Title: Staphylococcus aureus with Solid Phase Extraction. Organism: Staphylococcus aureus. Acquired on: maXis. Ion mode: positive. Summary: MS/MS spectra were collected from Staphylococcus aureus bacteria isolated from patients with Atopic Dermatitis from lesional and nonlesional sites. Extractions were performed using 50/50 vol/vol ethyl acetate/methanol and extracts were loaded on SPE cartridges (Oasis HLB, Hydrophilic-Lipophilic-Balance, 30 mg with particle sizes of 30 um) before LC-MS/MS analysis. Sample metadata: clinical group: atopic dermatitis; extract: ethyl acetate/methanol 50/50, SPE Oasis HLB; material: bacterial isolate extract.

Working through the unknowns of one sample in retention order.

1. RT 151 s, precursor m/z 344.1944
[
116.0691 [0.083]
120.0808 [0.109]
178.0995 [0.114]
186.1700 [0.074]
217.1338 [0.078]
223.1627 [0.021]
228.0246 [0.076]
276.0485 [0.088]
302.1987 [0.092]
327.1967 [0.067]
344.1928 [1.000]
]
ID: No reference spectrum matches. Candidate ion formulas, none certain: C19H26N3O3+ (score 0.14, explains 65%). Small ions: 120.0808 C8H10N+, 116.0691 C5H10NO2+. Possible markers: 120.0808 (phenylalanine immonium).

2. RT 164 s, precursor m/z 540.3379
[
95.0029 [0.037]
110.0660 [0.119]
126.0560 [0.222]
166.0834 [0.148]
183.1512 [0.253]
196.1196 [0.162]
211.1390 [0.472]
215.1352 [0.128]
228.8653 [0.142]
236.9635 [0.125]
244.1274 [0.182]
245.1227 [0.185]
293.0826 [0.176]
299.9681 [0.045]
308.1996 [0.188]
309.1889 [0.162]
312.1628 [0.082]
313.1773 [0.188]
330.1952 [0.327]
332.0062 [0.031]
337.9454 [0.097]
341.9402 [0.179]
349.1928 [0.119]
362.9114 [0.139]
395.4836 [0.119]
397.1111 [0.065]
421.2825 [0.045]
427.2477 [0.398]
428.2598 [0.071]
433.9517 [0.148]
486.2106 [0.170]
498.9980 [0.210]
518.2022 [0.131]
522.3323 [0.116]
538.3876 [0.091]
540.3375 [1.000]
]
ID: Ion formula probably C26H46N5O7+.
Chance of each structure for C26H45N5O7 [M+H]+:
CCC(C)C(N)C(=O)N1CCCC1C(=O)N1CCCC1C(=O)NC(CC(C)C)C(=O)NC(C(=O)O)C(C)O, p=0.21
CCC(C)C(N)C(=O)N1CCCC1C(=O)N1CCCC1C(=O)NC(C(=O)NC(C(=O)O)C(C)O)C(C)CC (in silico), p=0.03
none of these, p=0.76
Peak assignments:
m/z 126.0560 C6H8NO2+
m/z 196.1196 C8H14N5O+
m/z 211.1390 C6H19N4O4+
m/z 244.1274 C10H18N3O4+
m/z 245.1227 C9H17N4O4+
m/z 313.1773 C15H25N2O5+
m/z 330.1952 C10H28N5O7+
m/z 349.1928 C15H29N2O7+ loss of C11H17N3
m/z 522.3323 C26H44N5O6+ loss of H2O
m/z 540.3375 precursor

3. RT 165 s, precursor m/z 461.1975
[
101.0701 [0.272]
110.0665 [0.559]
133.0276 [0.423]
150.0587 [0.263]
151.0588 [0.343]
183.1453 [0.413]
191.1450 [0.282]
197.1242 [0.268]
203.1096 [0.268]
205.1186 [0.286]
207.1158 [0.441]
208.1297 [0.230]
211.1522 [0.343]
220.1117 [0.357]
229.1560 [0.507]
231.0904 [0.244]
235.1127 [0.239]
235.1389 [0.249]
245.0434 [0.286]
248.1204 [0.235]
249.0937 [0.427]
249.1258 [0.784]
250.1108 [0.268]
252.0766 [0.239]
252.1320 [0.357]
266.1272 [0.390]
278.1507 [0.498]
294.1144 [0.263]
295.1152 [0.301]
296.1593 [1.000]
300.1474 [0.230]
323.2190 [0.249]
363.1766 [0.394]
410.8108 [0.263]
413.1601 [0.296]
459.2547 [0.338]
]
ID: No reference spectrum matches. No confident formula. Small ions: 101.0701 C4H9N2O+.

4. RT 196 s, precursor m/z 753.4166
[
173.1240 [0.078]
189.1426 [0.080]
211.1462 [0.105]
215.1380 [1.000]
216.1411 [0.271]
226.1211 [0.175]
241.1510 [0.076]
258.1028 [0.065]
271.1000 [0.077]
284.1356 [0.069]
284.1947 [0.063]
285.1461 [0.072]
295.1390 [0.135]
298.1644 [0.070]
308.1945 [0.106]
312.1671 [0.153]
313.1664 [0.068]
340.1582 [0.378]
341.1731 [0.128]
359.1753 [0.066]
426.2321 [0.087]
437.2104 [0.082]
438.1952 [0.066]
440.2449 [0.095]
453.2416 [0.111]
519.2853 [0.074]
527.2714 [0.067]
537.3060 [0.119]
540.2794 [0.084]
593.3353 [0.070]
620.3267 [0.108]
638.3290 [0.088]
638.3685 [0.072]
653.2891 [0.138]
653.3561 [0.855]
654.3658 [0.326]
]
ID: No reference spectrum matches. No confident formula.

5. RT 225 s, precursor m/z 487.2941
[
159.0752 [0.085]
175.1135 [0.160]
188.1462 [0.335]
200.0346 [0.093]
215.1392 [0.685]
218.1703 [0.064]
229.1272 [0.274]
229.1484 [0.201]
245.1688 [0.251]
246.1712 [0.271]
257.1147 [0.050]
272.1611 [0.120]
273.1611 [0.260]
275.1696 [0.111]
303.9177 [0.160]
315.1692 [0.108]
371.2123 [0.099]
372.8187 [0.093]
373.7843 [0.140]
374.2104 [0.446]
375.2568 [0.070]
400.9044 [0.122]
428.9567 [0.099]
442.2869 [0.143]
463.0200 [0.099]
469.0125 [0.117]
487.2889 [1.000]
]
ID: Ion C26H39N4O5+, likely [M+H]+ of C26H38N4O5; structure open. This scan alone may not settle the call.
Peak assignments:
m/z 159.0752 C6H11N2O3+
m/z 200.0346 C11H6NO3+
m/z 215.1392 C10H19N2O3+
m/z 229.1272 C9H17N4O3+
m/z 273.1611 C16H21N2O2+
m/z 275.1696 C11H23N4O4+
m/z 315.1692 C18H23N2O3+ loss of C8H16N2O2
m/z 371.2123 C25H27N2O+ loss of CH12N2O4
m/z 374.2104 C25H28NO2+ loss of CH11N3O3
m/z 487.2889 precursor

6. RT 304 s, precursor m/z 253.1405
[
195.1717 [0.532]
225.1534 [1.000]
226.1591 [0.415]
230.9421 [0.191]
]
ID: Ion formula probably C14H21O4+. This scan alone may not settle the call.
